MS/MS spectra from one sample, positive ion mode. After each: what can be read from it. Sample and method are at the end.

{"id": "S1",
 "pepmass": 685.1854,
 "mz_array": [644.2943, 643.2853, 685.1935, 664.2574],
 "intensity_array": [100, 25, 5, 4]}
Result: Reads as siloxane background ion. This scan alone may not settle the call. It comes off at 4.9 min.

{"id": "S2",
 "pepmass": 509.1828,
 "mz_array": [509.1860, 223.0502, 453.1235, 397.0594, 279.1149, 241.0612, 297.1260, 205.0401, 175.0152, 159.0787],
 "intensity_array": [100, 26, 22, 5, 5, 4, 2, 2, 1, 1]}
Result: Reads as metal adduct ion. It comes off at 4.8 min.

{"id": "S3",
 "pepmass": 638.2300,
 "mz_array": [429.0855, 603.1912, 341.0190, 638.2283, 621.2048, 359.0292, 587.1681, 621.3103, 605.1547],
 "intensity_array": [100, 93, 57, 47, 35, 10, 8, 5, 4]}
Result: Reads as siloxane background ion. It comes off at 4.5 min.

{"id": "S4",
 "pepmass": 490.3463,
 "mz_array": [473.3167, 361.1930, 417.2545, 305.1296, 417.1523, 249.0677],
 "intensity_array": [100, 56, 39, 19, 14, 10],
 "label": ["C29H46O3P+ loss of NH3", "C21H30O3P+", "C25H38O3P+ loss of C4H11N", "C17H22O3P+", "", "C13H14O3P+"]}
Result: Best ion formula, uncertain: C29H49NO3P+. It comes off at 4.7 min.
Chance of each structure for C29H45O3P [M+NH4]+: 0.30 bis(2,4-ditert-butylphenyl) methyl phosphite, COP(Oc1ccc(C(C)(C)C)cc1C(C)(C)C)Oc1ccc(C(C)(C)C)cc1C(C)(C)C | 0.11 CC(C)(C)c1ccc(OP(C)(=O)Oc2ccc(C(C)(C)C)cc2C(C)(C)C)c(C(C)(C)C)c1 | 0.59 something else

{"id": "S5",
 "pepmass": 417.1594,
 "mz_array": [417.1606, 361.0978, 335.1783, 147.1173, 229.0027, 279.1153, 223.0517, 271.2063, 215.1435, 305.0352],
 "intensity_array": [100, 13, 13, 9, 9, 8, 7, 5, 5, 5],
 "label": ["C19H31O6P2+ (precursor)", "C15H23O6P2+ loss of C4H8", "C19H28O3P+ loss of H3O3P", "C11H15+", "C5H11O6P2+ (piece *OP1OCC2(COP(O)OC2)CO1)", "C15H20O3P+", "C11H12O3P+", "", "C15H19O+", "C11H15O6P2+"]}
Result: Likely CC(C)(C)c1ccc(OP2OCC3(COP(O)OC3)CO2)c(C(C)(C)C)c1 (C19H30O6P2, [M+H]+). Class: Benzene and substituted derivatives. It comes off at 4.7 min.
Chance of each structure for C19H30O6P2 [M+H]+: 0.79 CC(C)(C)c1ccc(OP2OCC3(COP(O)OC3)CO2)c(C(C)(C)C)c1 | 0.21 something else

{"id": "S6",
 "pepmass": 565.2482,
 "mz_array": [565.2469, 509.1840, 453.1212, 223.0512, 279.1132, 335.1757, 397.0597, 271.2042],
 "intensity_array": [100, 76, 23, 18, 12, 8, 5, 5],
 "label": ["C29H43O7P2+ (precursor)", "C25H35O7P2+ loss of C4H8", "C21H27O7P2+", "C11H12O3P+", "", "", "C17H19O7P2+", "C19H27O+"]}
Result: Best ion formula, uncertain: C29H43O7P2+. It comes off at 4.8 min.

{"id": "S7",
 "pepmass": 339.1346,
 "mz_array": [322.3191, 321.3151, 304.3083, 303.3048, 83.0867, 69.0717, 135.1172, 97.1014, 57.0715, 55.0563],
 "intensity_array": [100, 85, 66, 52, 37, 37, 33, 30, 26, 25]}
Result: Fragments with one fitting formula: 135.1172 C10H15+, 97.1014 C7H13+, 83.0867 C6H11+. It comes off at 4.5 min.

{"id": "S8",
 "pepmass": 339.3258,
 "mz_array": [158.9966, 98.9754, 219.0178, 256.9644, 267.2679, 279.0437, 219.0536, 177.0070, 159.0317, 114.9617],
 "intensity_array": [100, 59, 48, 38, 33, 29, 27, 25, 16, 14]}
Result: Unassigned. It comes off at 5.0 min.

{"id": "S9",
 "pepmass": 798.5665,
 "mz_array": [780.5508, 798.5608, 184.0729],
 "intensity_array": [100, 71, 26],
 "label": ["C44H79NO8P+ loss of H2O", "C44H81NO9P+ (precursor)", "C5H15NO4P+"]}
Result: C44H81NO9P+; most likely C44H80NO9P as [M+H]+. No structure assigned. Class: Glycerophospholipids. It comes off at 4.7 min.

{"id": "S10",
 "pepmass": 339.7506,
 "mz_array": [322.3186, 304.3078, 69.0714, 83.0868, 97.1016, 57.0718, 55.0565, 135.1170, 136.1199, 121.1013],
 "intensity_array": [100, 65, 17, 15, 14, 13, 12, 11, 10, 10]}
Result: Fragments with one fitting formula: 135.1170 C10H15+, 121.1013 C9H13+, 97.1016 C7H13+. It comes off at 4.5 min.

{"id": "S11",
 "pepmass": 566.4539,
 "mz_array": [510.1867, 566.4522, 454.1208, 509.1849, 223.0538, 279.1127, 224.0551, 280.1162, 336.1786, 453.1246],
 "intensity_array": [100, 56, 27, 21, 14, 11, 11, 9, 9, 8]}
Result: Best ion formula, uncertain: C30H65NO6P+. It comes off at 4.7 min.

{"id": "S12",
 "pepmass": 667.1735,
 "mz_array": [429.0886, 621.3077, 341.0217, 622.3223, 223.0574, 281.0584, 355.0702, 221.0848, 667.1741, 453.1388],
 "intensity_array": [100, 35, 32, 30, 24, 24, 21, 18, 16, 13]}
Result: Reads as siloxane background ion. It comes off at 4.9 min.

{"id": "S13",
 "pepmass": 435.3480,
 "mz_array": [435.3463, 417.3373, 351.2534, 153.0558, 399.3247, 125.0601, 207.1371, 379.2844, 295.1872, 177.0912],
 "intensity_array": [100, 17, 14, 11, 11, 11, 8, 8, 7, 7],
 "label": ["C27H47O4+ (precursor)", "C27H45O3+ loss of H2O", "C21H35O4+ loss of C6H12", "C8H9O3+", "C27H43O2+ loss of 2 H2O", "C7H9O2+", "C13H19O2+", "C23H39O4+ loss of C4H8", "", "C11H13O2+"]}
Result: Best ion formula, uncertain: C27H47O4+. It comes off at 4.6 min.

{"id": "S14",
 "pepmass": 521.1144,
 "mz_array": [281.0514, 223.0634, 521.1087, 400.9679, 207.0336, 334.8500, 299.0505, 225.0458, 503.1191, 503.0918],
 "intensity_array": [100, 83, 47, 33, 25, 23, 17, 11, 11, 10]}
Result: Reads as siloxane background ion. This scan alone may not settle the call. It comes off at 4.8 min.

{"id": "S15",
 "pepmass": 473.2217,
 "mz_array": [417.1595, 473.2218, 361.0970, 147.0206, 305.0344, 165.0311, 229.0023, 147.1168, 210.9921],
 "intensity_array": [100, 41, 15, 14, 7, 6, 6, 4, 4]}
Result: Candidate ion formulas, none certain: C23H39O6P2+ (score 0.29, explains 97%). Losses from the precursor: C4H8 to 417.1595. It comes off at 4.7 min.

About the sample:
Method: positive ion mode
Run type: pooled QC
Data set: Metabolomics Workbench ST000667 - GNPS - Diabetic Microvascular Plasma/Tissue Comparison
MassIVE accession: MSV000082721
